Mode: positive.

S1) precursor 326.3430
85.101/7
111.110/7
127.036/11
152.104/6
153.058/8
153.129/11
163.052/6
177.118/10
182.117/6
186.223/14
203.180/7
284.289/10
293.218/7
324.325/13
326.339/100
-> Ion formula C21H44NO+; adduct and structure open. This scan alone may not settle the call. RT 499 s.

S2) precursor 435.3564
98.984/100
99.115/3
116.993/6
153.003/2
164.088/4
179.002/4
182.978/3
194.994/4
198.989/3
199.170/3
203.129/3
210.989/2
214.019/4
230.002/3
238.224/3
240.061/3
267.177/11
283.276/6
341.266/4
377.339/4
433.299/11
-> [M+H]+ of C24H51O4P; best candidate, uncertain: Tris(2-ethylhexyl)phosphate, CCCCC(CC)COP(=O)(OCC(CC)CCCC)OCC(CC)CCCC. This scan alone may not settle the call. RT 500 s.
Assigned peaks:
- 98.984 H4O4P+
Chance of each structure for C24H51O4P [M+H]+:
- Tris(2-ethylhexyl)phosphate, CCCCC(CC)COP(=O)(OCC(CC)CCCC)OCC(CC)CCCC 0.51
- didodecyl hydrogen phosphate, CCCCCCCCCCCCOP(=O)(O)OCCCCCCCCCCCC 0.04
- something else 0.45

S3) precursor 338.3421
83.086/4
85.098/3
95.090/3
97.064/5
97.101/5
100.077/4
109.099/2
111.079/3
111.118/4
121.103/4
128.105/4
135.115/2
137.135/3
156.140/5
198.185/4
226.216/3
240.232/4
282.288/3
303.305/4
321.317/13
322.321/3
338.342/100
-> Ion formula C22H44NO+; adduct and structure open. This scan alone may not settle the call. RT 500 s.

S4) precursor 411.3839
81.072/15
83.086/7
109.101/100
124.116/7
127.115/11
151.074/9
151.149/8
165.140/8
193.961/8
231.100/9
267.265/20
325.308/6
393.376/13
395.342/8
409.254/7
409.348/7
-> Ion C26H51O3+, likely [M+H]+ of C26H50O3; structure open. This scan alone may not settle the call. RT 500 s.
Assigned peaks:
- 325.308 C21H41O2+ (loss of C5H10O)
- 109.101 C8H13+
- 83.086 C6H11+

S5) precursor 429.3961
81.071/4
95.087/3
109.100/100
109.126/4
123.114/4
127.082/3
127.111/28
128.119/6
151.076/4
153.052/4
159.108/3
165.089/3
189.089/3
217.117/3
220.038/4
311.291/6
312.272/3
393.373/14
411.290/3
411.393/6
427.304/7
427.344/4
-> Ion formula C26H53O4+; adduct and structure open. This scan alone may not settle the call. RT 502 s.
Assigned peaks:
- 393.373 C26H49O2+ (loss of 2 H2O)
- 127.111 C8H15O+
- 109.100 C8H13+

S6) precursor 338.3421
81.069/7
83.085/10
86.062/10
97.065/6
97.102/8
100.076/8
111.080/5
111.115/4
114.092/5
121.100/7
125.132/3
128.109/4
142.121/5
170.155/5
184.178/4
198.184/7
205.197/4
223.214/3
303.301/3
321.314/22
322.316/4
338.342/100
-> Ion formula C22H44NO+; adduct and structure open. This scan alone may not settle the call. RT 502 s.

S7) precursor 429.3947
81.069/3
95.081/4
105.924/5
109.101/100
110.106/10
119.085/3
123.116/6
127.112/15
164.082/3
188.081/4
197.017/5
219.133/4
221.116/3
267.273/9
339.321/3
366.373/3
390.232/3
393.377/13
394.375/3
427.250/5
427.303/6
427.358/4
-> Ion formula C26H53O4+; adduct and structure open. This scan alone may not settle the call. RT 502 s.
Assigned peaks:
- 127.112 C8H15O+
- 123.116 C9H15+
- 109.101 C8H13+

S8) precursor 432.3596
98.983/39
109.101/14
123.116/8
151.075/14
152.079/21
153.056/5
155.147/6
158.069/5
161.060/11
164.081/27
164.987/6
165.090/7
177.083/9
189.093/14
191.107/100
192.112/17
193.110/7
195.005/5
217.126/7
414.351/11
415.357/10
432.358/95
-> Low-mass fragments fit 123.116 C9H15+, 109.101 C8H13+. RT 505 s.

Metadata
Organism or sample type: Homo sapiens
Acquired on: maXis
Study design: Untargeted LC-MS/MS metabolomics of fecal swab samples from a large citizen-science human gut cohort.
Material: feces
Extract: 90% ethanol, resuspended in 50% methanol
Clinical group: unhealthy (not otherwise specified)
Dataset: AmericanGut3K dataset
